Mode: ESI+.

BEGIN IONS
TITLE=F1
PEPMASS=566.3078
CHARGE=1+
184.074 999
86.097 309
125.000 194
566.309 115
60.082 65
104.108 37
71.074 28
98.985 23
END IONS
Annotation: Best ion formula, uncertain: C24H50NNaO10P+. This ion alone may not settle the call. Retention 2.6 min.
Peak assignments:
566.309 precursor
86.097 C5H12N+
60.082 C3H10N+

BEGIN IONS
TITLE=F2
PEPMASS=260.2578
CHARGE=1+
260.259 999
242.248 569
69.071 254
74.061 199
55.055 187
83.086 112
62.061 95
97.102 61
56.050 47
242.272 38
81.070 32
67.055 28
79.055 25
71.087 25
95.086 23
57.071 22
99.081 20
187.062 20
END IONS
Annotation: Best ion formula, uncertain: C15H34NO2+. This scan alone may not settle the call. Retention 2.5 min.
Peak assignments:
260.259 precursor
242.248 C15H32NO+ (H2O lost)
97.102 C7H13+
95.086 C7H11+
83.086 C6H11+
81.070 C6H9+
79.055 C6H7+
74.061 C3H8NO+
71.087 C5H11+
69.071 C5H9+
67.055 C5H7+
62.061 C2H8NO+
56.050 C3H6N+
55.055 C4H7+

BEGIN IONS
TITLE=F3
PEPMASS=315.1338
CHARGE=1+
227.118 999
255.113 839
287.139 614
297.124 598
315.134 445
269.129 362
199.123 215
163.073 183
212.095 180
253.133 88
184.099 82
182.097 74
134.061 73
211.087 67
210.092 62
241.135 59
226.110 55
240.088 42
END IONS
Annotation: [M+H]+ of C17H18N2O4; a weak lead is C=CC1=C(C)C(=O)NC1=Cc1[nH]c(C=O)c(CCC(=O)O)c1C or something close to it. Retention 2.5 min.
Peak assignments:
315.134 precursor
287.139 C16H19N2O3+ (CO lost)
269.129 C16H17N2O2+ (CH2O2 lost)
255.113 C15H15N2O2+ (C2H4O2 lost)
241.135 C15H17N2O+ (C2H2O3 lost)
227.118 C14H15N2O+ (C3H4O3 lost)
212.095 C13H12N2O+•
211.087 C13H11N2O+
210.092 C14H12NO+
199.123 C13H15N2+
182.097 C13H12N+
163.073 C5H11N2O4+
134.061 C8H8NO+
Candidates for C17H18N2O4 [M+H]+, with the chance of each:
C=CC1=C(C)C(=O)NC1=Cc1[nH]c(C=O)c(CCC(=O)O)c1C, p=41%
C=CC1=C(C)C(=Cc2[nH]c(C=O)c(CCC(=O)O)c2C)NC1=O, p=23%
not listed, p=36%

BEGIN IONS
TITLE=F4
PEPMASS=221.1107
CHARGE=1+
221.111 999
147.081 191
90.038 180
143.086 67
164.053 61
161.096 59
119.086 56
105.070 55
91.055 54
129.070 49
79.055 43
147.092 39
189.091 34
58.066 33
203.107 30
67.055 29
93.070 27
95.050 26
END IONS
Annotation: Composition C12H17N2S+; not identified further. Likely class: Benzene and substituted derivatives. Retention 2.5 min.
Peak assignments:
221.111 precursor
164.053 C9H10NS+ (C3H7N lost)
147.092 C9H11N2+ (C3H6S lost)
143.086 C11H11+ (CH6N2S lost)
129.070 C10H9+ (C2H8N2S lost)
119.086 C9H11+
105.070 C8H9+
93.070 C7H9+
91.055 C7H7+
90.038 C3H8NS+
79.055 C6H7+
67.055 C5H7+
58.066 C3H8N+

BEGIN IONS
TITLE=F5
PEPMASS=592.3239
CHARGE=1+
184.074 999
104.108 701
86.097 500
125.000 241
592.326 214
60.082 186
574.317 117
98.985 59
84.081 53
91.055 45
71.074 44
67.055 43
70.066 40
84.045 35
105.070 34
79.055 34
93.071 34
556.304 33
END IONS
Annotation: [M+H]+ of C28H50NO10P; a weak lead is 2-(prostaglandin H2)-glycero-3-phosphocholine, CCCCCC(O)C=CC1C2CC(OO2)C1CC=CCCCC(=O)OC(CO)COP(=O)([O-])OCC[N+](C)(C)C or something close to it. Retention 2.5 min.
Peak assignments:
592.326 precursor
574.317 C28H49NO9P+ (H2O lost)
184.074 C5H15NO4P+
125.000 C2H6O4P+
104.108 C5H14NO+
98.985 H4O4P+
91.055 C7H7+
86.097 C5H12N+
84.081 C5H10N+
67.055 C5H7+
60.082 C3H10N+
Candidates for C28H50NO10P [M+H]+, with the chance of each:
2-(prostaglandin H2)-glycero-3-phosphocholine, CCCCCC(O)C=CC1C2CC(OO2)C1CC=CCCCC(=O)OC(CO)COP(=O)([O-])OCC[N+](C)(C)C, p=16%
2-(prostaglandin E2)-glycero-3-phosphocholine, CCCCCC(O)C=CC1C(O)CC(=O)C1CC=CCCCC(=O)OC(CO)COP(=O)([O-])OCC[N+](C)(C)C, p=12%
not listed, p=72%

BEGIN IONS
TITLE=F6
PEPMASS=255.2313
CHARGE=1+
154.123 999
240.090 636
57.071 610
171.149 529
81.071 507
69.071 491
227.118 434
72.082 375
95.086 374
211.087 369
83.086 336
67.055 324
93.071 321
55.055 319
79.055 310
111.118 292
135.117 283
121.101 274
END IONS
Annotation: Composition C16H31O2+; not identified further. Retention 2.5 min.
Peak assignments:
135.117 C10H15+
121.101 C9H13+
111.118 C8H15+
95.086 C7H11+
93.071 C7H9+
83.086 C6H11+
81.071 C6H9+
79.055 C6H7+
69.071 C5H9+
67.055 C5H7+
57.071 C4H9+
55.055 C4H7+

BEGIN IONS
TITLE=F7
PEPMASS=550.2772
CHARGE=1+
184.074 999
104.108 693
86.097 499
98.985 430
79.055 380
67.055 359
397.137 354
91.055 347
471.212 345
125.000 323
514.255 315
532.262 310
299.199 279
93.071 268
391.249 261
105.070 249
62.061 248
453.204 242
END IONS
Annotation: Tentative formulas, best first: C25H45NO10P+ (86% of fragment height). Top candidate: [M+H]+ of C25H44NO10P. Assuming C25H45NO10P+: peaks explained: 453.204 C23H34O7P+, 391.249 C23H35O5+, 299.199 C13H32O5P+, 184.074 C5H15NO4P+, 125.000 C2H6O4P+, 105.070 C8H9+, 104.108 C5H14NO+, 98.985 H4O4P+, 93.071 C7H9+, 91.055 C7H7+, 86.097 C5H12N+, 79.055 C6H7+, 67.055 C5H7+, 62.061 C2H8NO+. Retention 2.5 min.

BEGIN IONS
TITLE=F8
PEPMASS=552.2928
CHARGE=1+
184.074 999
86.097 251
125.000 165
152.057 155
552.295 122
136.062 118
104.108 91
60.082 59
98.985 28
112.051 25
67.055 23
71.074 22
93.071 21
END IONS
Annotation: Fragments with one fitting formula: 104.108 C5H14NO+, 86.097 C5H12N+, 60.082 C3H10N+. Retention 2.5 min.

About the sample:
Source: Mus musculus
Instrument: Q Exactive Plus
Material: lung tissue
Extract: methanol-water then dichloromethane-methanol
Treatment: influenza A virus infection
Latitude and longitude as deposited: 35.19 N, 97.44 W
Health: influenza
Method: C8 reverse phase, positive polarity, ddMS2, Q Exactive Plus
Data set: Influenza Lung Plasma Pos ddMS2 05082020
